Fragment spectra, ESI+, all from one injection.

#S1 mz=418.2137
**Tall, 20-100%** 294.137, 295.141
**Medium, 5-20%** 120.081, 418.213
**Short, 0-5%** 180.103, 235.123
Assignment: Small ions: 120.081 C8H10N+. Formula candidates: C25H28N3O3+ (score 0.25, explains 89%). Eluted at 189 s.

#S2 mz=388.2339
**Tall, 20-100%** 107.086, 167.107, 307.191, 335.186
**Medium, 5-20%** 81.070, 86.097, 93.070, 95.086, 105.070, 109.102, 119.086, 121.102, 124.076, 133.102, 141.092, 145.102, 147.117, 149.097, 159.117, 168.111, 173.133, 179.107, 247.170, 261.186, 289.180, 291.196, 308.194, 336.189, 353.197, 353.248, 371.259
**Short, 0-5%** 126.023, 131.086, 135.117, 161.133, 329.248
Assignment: Ion C19H34NO7+, likely [M+NH4]+ of C19H30O7; structure open. Eluted at 190 s.
Peak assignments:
m/z 353.197 C19H29O6+ (loss of H2O + NH3)
m/z 335.186 C19H27O5+ (loss of 2 H2O + NH3)
m/z 307.191 C18H27O4+ (loss of CH7NO3)
m/z 291.196 C18H27O3+ (loss of CH7NO4)
m/z 289.180 C18H25O3+ (loss of CH9NO4)
m/z 261.186 C17H25O2+
m/z 247.170 C16H23O2+
m/z 179.107 C11H15O2+
m/z 173.133 C13H17+
m/z 167.107 C10H15O2+
m/z 161.133 C12H17+
m/z 159.117 C12H15+
m/z 149.097 C10H13O+
m/z 147.117 C11H15+
m/z 145.102 C11H13+
m/z 141.092 C8H13O2+
m/z 135.117 C10H15+
m/z 133.102 C10H13+
m/z 131.086 C10H11+
m/z 121.102 C9H13+
m/z 119.086 C9H11+
m/z 109.102 C8H13+
m/z 107.086 C8H11+
m/z 105.070 C8H9+
m/z 95.086 C7H11+
m/z 93.070 C7H9+
m/z 81.070 C6H9+

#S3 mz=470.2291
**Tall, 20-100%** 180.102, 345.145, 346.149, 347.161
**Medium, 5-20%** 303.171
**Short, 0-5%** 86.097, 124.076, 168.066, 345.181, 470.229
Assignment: Formula candidates: C25H32N3O6+ (score 0.52, explains 89%). If right, neutral C25H31N3O6, [M+H]+. If C25H32N3O6+: assigned ions: 347.161 C18H23N2O5+, 345.145 C18H21N2O5+, 303.171 C17H23N2O3+, 180.102 C10H14NO2+, 86.097 C5H12N+. Eluted at 190 s.

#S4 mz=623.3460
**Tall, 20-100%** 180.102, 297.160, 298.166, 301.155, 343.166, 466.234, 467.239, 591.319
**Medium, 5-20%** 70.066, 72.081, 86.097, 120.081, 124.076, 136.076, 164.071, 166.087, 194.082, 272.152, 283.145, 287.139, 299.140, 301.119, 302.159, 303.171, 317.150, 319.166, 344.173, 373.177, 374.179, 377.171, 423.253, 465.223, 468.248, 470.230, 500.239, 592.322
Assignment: Tentative composition C34H47N4O7+. This scan alone may not settle the call. Eluted at 190 s.
Peak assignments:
m/z 591.319 C33H43N4O6+ (loss of CH4O)
m/z 500.239 C26H34N3O7+
m/z 470.230 C25H32N3O6+
m/z 466.234 C26H32N3O5+
m/z 377.171 C19H25N2O6+
m/z 373.177 C20H25N2O5+
m/z 344.173 C19H24N2O4+•
m/z 343.166 C19H23N2O4+
m/z 319.166 C17H23N2O4+
m/z 317.150 C17H21N2O4+
m/z 303.171 C17H23N2O3+
m/z 301.155 C17H21N2O3+
m/z 301.119 C16H17N2O4+
m/z 299.140 C17H19N2O3+
m/z 297.160 C18H21N2O2+
m/z 287.139 C16H19N2O3+
m/z 283.145 C17H19N2O2+
m/z 194.082 C10H12NO3+
m/z 180.102 C10H14NO2+
m/z 166.087 C9H12NO2+
m/z 164.071 C9H10NO2+
m/z 136.076 C8H10NO+
m/z 124.076 C7H10NO+
m/z 120.081 C8H10N+
m/z 86.097 C5H12N+
m/z 72.081 C4H10N+
m/z 70.066 C4H8N+

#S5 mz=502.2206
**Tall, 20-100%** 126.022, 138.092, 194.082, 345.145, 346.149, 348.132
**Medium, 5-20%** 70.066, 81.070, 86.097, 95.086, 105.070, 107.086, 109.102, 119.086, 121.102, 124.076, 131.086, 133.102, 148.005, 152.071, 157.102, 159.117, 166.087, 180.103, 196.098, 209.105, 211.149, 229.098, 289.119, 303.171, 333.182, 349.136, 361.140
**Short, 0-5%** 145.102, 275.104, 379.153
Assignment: Small ions: 159.117 C12H15+, 157.102 C12H13+, 152.071 C8H10NO2+, 138.092 C8H12NO+, 133.102 C10H13+, 131.086 C10H11+, 124.076 C7H10NO+, 121.102 C9H13+, 119.086 C9H11+, 109.102 C8H13+, 107.086 C8H11+, 105.070 C8H9+, 95.086 C7H11+, 86.097 C5H12N+, 81.070 C6H9+, 70.066 C4H8N+. Eluted at 192 s.

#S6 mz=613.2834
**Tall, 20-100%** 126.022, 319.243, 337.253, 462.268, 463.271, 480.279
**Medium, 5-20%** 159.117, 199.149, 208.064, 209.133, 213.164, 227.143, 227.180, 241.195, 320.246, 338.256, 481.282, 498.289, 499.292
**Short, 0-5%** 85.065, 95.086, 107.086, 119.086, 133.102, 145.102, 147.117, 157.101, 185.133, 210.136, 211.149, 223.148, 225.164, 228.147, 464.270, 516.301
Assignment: Composition C26H49N2O10S2+; not identified further. Likely class: Steroids and steroid derivatives. Eluted at 194 s.
Peak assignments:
m/z 516.301 C26H46NO7S+ (loss of H3NO3S)
m/z 241.195 C18H25+
m/z 227.180 C17H23+
m/z 227.143 C16H19O+
m/z 225.164 C17H21+
m/z 213.164 C16H21+
m/z 211.149 C16H19+
m/z 208.064 C7H14NO4S+
m/z 199.149 C15H19+
m/z 185.133 C14H17+
m/z 159.117 C12H15+
m/z 145.102 C11H13+
m/z 126.022 C2H8NO3S+
m/z 107.086 C8H11+

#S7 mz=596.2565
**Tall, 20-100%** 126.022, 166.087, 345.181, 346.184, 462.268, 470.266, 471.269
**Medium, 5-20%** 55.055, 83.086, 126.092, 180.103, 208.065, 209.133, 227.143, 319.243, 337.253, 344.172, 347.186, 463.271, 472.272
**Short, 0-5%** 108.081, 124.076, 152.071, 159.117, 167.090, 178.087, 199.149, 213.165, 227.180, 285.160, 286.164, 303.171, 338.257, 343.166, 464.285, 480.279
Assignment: Tentatively 3-Sulfocholyltaurine, CC(CCC(=O)NCCS(=O)(=O)O)C1CCC2C3C(O)CC4CC(OS(=O)(=O)O)CCC4(C)C3CC(O)C12C or a related isomer (C26H45NO10S2, [M+H]+). Likely class: Steroids and steroid derivatives. Eluted at 194 s.
Candidates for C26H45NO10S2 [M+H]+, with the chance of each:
3-Sulfocholyltaurine, CC(CCC(=O)NCCS(=O)(=O)O)C1CCC2C3C(O)CC4CC(OS(=O)(=O)O)CCC4(C)C3CC(O)C12C: 13%
CC(CCC(=O)NCCS(=O)(=O)O)C1CCC2C3C(OS(=O)(=O)O)CC4CC(O)CCC4(C)C3CC(O)C12C: 6%
CC(CCC(=O)NCCS(=O)(=O)O)C1CCC2C3C(OS(=O)(=O)O)C(O)C4CC(O)CCC4(C)C3CCC12C: 3%
something else: 78%
Peak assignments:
m/z 337.253 C24H33O+
m/z 319.243 C24H31+
m/z 227.143 C16H19O+
m/z 213.165 C16H21+
m/z 209.133 C16H17+
m/z 208.065 C7H14NO4S+
m/z 199.149 C15H19+
m/z 180.103 C10H14NO2+
m/z 178.087 C10H12NO2+
m/z 166.087 C9H12NO2+
m/z 159.117 C12H15+
m/z 126.092 C7H12NO+
m/z 126.022 C2H8NO3S+
m/z 83.086 C6H11+
m/z 55.055 C4H7+

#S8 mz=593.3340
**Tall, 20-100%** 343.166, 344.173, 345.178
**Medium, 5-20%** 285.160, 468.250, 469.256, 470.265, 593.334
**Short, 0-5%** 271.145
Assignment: Ion C33H45N4O6+, likely [M+H]+ of C33H44N4O6; structure open. Likely class: Tetrapyrroles and derivatives. Eluted at 194 s.
Candidates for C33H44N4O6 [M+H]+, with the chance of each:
CCC1=C(C)C(Cc2[nH]c(C=C3N=C(CC4NC(=O)C(C)C4CC)C(C)=C3CCC(=O)O)c(CCC(=O)O)c2C)NC1=O (in silico): 16%
something else: 84%
Peak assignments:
m/z 593.334 C33H45N4O6+ (precursor)
m/z 470.265 C26H36N3O5+
m/z 468.250 C26H34N3O5+
m/z 344.173 C19H24N2O4+•
m/z 343.166 C19H23N2O4+
m/z 285.160 C17H21N2O2+

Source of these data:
Organism or sample type: Mus musculus
Acquired on: Q-Exactive
Material: feces
Title: assorted dataset
Tags: hypoxia atherosclerosis sleep apnea
